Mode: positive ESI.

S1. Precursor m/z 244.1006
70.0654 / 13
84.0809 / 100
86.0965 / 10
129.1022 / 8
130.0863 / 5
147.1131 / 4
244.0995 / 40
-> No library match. Ranked ion formulas (unconfirmed): C11H18NO3S+, score 0.67. The first would be C11H17NO3S as [M+H]+. If C11H18NO3S+: fragments: 130.0863 C6H12NO2+, 86.0965 C5H12N+, 84.0809 C5H10N+, 70.0654 C4H8N+. Retention 147 s.

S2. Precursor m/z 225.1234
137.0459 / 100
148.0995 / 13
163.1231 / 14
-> Ion formula C11H17N2O3+; adduct and structure open. This scan alone may not settle the call. Retention 36 s.

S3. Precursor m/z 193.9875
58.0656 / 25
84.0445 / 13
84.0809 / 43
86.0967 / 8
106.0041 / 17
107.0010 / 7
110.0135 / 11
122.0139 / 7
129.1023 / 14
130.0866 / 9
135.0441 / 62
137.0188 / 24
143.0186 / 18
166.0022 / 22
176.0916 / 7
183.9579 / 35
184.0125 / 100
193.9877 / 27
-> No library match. Formula: undetermined. Retention 15 s.

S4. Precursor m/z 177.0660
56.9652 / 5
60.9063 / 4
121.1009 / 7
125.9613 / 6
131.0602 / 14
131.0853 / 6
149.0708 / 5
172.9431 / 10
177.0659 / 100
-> C9H9N2O2+; most likely C9H8N2O2 as [M+H]+. No structure assigned. Retention 78 s.

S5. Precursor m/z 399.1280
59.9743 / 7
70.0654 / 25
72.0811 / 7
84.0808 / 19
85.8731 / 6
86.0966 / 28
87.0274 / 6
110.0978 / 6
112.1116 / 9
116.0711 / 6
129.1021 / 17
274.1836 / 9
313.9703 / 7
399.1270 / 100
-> [M+Na]+ of C17H20N4O6; best candidate, uncertain: Riboflavin, Cc1cc2nc3c(=O)[nH]c(=O)nc-3n(CC(O)C(O)C(O)CO)c2cc1C. Likely class: Pteridines and derivatives. Another ion of the same compound would help confirm this. Retention 152 s.
Peak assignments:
  m/z 70.0654 C4H8N+
  m/z 72.0811 C4H10N+
  m/z 84.0808 C5H10N+
  m/z 86.0966 C5H12N+
  m/z 112.1116 C7H14N+
  m/z 116.0711 C5H10NO2+
  m/z 129.1021 C6H13N2O+
  m/z 399.1270 C17H20N4NaO6+ precursor

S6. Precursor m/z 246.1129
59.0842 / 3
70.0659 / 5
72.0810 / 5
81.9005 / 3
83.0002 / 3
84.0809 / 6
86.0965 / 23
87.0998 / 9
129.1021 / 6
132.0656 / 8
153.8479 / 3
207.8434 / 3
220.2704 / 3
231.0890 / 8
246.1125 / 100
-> Ion formula C14H16NO3+; adduct and structure open. This scan alone may not settle the call. Retention 133 s.

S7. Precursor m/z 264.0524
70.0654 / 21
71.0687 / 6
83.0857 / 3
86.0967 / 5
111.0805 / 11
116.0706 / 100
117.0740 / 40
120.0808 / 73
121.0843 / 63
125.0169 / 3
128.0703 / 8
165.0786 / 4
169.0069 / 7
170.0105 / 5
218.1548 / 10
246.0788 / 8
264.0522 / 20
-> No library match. Formula: undetermined. By mass alone: 128.0703 C6H10NO2+, 120.0808 C8H10N+, 116.0706 C5H10NO2+, 111.0805 C7H11O+, 70.0654 C4H8N+. Possible markers: 120.0808 (phenylalanine immonium), 70.0654 (proline immonium). Retention 142 s.

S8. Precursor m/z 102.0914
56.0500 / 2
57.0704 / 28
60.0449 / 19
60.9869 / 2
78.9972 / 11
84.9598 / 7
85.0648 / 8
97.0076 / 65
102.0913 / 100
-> Ion formula C5H12NO+; adduct and structure open. Retention 45 s.

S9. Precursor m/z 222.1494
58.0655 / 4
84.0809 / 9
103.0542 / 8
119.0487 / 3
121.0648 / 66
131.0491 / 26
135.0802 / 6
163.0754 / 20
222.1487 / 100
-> [M]+ of C13H20NO2, probably [(2S)-1-methoxy-1-oxo-3-phenylpropan-2-yl]-trimethylazanium, COC(=O)C(Cc1ccccc1)[N+](C)(C)C. Retention 137 s.
Possible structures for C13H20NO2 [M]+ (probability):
  [(2S)-1-methoxy-1-oxo-3-phenylpropan-2-yl]-trimethylazanium, COC(=O)C(Cc1ccccc1)[N+](C)(C)C (70%)
  something else (30%)
Peak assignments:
  m/z 58.0655 C3H8N+ loss of C10H12O2
  m/z 84.0809 C5H10N+ loss of C8H10O2
  m/z 103.0542 C8H7+ loss of C5H13NO2
  m/z 121.0648 C8H9O+ loss of C5H11NO
  m/z 135.0802 C9H11O+ loss of C4H9NO
  m/z 163.0754 C10H11O2+ loss of C3H9N
  m/z 222.1487 C13H20NO2+ precursor

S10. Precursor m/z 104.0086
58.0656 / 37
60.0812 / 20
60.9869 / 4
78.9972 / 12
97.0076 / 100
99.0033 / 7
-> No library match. Formula: undetermined. Retention 100 s.

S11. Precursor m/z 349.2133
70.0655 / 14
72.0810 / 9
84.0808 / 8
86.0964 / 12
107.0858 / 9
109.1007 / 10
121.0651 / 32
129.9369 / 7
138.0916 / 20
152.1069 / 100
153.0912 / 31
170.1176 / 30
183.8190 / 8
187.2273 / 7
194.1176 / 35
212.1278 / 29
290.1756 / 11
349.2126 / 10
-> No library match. Ranked ion formulas (unconfirmed): C19H29N2O4+, score 0.20. By mass alone: 170.1176 C9H16NO2+, 153.0912 C9H13O2+, 152.1069 C9H14NO+, 138.0916 C8H12NO+, 121.0651 C8H9O+, 109.1007 C8H13+, 107.0858 C8H11+, 86.0964 C5H12N+, 84.0808 C5H10N+, 72.0810 C4H10N+, 70.0655 C4H8N+. Retention 128 s.

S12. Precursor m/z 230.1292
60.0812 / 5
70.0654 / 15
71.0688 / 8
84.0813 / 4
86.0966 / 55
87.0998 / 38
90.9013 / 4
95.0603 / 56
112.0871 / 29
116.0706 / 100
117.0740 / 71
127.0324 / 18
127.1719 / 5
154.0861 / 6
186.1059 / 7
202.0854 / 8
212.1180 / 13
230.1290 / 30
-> Ion formula C13H16N3O+; adduct and structure open. This scan alone may not settle the call. Much of the strong signal is not assigned to this ion. Retention 60 s.

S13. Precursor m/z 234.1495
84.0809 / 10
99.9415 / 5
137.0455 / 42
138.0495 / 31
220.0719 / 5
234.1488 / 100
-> Ion formula C14H20NO2+; adduct and structure open. This scan alone may not settle the call. Retention 134 s.

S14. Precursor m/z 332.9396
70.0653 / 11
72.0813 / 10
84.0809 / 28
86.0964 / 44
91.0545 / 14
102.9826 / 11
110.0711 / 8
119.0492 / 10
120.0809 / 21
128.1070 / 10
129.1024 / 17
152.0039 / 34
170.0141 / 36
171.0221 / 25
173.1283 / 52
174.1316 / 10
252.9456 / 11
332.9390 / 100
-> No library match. Formula: undetermined. By mass alone: 129.1024 C6H13N2O+, 128.1070 C7H14NO+, 120.0809 C8H10N+, 110.0711 C5H8N3+, 91.0545 C7H7+, 86.0964 C5H12N+, 84.0809 C5H10N+, 72.0813 C4H10N+, 70.0653 C4H8N+. Possible markers: 120.0809 (phenylalanine immonium), 91.0545 (benzyl or tropylium), 86.0964 (leucine or isoleucine immonium). Retention 158 s.

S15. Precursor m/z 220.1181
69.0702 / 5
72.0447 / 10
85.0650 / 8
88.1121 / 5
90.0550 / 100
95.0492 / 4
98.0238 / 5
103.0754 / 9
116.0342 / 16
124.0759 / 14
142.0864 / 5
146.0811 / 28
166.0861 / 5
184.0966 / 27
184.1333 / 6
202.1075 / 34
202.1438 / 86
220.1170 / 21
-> [M+H]+ of C9H17NO5, probably pantothenic acid, CC(C)(CO)C(O)C(=O)NCCC(=O)O. Retention 34 s.
Possible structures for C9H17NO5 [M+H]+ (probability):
  pantothenic acid, CC(C)(CO)C(O)C(=O)NCCC(=O)O (84%)
  something else (16%)
Peak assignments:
  m/z 69.0702 C5H9+ loss of C4H9NO5
  m/z 72.0447 C3H6NO+ loss of C6H12O4
  m/z 85.0650 C5H9O+ loss of C4H9NO4
  m/z 88.1121 C5H14N+ loss of C4H4O5
  m/z 90.0550 C3H8NO2+ loss of C6H10O3
  m/z 95.0492 C6H7O+ loss of C3H11NO4
  m/z 98.0238 C4H4NO2+ loss of C5H14O3
  m/z 103.0754 C5H11O2+ loss of C4H7NO3
  m/z 116.0342 C4H6NO3+ loss of C5H12O2
  m/z 124.0759 C7H10NO+ loss of C2H8O4
  m/z 142.0864 C7H12NO2+ loss of C2H6O3
  m/z 146.0811 C6H12NO3+ loss of C3H6O2
  m/z 166.0861 C9H12NO2+ loss of 3 H2O
  m/z 184.0966 C9H14NO3+ loss of 2 H2O
  m/z 202.1075 C9H16NO4+ loss of H2O
  m/z 220.1170 C9H18NO5+ precursor

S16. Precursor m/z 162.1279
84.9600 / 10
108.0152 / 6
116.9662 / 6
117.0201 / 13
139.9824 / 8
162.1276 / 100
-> Ion formula probably C11H16N+. Another ion of the same compound would help confirm this. Retention 116 s.

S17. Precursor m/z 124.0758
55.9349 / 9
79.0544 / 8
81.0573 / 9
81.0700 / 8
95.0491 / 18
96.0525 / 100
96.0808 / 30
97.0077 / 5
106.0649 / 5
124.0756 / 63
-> Ion formula C7H10NO+; adduct and structure open. Retention 121 s.

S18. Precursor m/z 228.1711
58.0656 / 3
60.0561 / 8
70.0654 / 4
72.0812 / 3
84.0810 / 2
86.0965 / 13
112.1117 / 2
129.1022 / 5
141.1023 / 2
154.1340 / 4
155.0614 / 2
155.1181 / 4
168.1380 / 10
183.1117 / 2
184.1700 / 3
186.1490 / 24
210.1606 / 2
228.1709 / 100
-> Ion formula probably C11H22N3O2+. This scan alone may not settle the call. Retention 146 s.
Peak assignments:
  m/z 58.0656 C3H8N+ loss of C8H14N2O2
  m/z 70.0654 C4H8N+ loss of C7H14N2O2
  m/z 72.0812 C4H10N+ loss of C7H12N2O2
  m/z 84.0810 C5H10N+ loss of C6H12N2O2
  m/z 86.0965 C5H12N+ loss of C6H10N2O2
  m/z 112.1117 C7H14N+ loss of C4H8N2O2
  m/z 129.1022 C6H13N2O+ loss of C5H9NO
  m/z 141.1023 C7H13N2O+ loss of C4H9NO
  m/z 154.1340 C8H16N3+ loss of C3H6O2
  m/z 155.1181 C8H15N2O+ loss of C3H7NO
  m/z 168.1380 C10H18NO+ loss of CH4N2O
  m/z 186.1490 C10H20NO2+ loss of CH2N2
  m/z 210.1606 C11H20N3O+ loss of H2O
  m/z 228.1709 C11H22N3O2+ precursor

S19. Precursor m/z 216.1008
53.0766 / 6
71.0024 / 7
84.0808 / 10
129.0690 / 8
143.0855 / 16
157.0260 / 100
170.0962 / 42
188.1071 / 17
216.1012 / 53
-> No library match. Formula: undetermined. Neutral losses: CH2O2 to 170.0962. By mass alone: 170.0962 C12H12N+, 143.0855 C11H11+, 84.0808 C5H10N+. Retention 113 s.

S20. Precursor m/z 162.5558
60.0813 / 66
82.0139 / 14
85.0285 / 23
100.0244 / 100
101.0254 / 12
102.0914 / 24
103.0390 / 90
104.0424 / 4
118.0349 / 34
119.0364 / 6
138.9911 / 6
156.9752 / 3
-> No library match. Formula: undetermined. Retention 27 s.

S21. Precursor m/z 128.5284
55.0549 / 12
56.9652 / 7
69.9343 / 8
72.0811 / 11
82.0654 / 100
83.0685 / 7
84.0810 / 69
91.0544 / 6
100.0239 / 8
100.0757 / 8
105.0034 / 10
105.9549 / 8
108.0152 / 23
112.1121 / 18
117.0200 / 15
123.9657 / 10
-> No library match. Formula: undetermined. Retention 110 s.

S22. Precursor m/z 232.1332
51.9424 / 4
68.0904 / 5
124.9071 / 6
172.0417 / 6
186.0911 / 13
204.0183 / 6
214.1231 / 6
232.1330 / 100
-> C14H18NO2+; most likely C14H17NO2 as [M+H]+. No structure assigned. Retention 87 s.

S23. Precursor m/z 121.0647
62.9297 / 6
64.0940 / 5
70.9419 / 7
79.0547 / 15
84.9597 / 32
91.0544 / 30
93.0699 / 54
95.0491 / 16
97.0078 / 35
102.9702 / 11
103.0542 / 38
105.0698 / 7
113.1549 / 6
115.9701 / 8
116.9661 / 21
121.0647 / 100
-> Ion formula C8H9O+; adduct and structure open. Likely class: Benzene and substituted derivatives. This scan alone may not settle the call. Retention 103 s.
Peak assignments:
  m/z 79.0547 C6H7+ loss of C2H2O
  m/z 91.0544 C7H7+ loss of CH2O
  m/z 93.0699 C7H9+ loss of CO
  m/z 95.0491 C6H7O+ loss of C2H2
  m/z 103.0542 C8H7+ loss of H2O
  m/z 121.0647 C8H9O+ precursor

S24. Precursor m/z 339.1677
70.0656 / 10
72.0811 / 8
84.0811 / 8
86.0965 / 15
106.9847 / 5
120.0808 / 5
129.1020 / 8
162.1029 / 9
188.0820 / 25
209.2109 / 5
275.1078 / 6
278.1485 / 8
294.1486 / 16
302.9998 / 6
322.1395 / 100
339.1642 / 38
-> Ion formula probably C15H23N4O5+. This scan alone may not settle the call. Retention 138 s.
Peak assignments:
  m/z 70.0656 C4H8N+
  m/z 72.0811 C4H10N+
  m/z 84.0811 C5H10N+
  m/z 86.0965 C5H12N+
  m/z 120.0808 C8H10N+
  m/z 129.1020 C6H13N2O+
  m/z 162.1029 C9H12N3+ loss of C6H11NO5
  m/z 188.0820 C10H10N3O+ loss of C5H13NO4
  m/z 322.1395 C15H20N3O5+ loss of NH3
  m/z 339.1642 C15H23N4O5+ precursor

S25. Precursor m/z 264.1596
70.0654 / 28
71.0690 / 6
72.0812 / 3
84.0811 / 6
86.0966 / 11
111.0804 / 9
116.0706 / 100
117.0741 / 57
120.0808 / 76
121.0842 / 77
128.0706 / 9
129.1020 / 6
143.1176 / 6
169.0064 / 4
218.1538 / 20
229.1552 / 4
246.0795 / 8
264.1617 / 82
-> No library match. Formula: undetermined. Neutral losses: CH2O2 to 218.1538. By mass alone: 143.1176 C7H15N2O+, 129.1020 C6H13N2O+, 128.0706 C6H10NO2+, 120.0808 C8H10N+, 116.0706 C5H10NO2+, 111.0804 C7H11O+, 86.0966 C5H12N+, 84.0811 C5H10N+, 70.0654 C4H8N+. Possible markers: 120.0808 (phenylalanine immonium), 70.0654 (proline immonium). Retention 143 s.

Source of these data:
Source given for the study: environmental samples
Mass spectrometer: Q Exactive
Method: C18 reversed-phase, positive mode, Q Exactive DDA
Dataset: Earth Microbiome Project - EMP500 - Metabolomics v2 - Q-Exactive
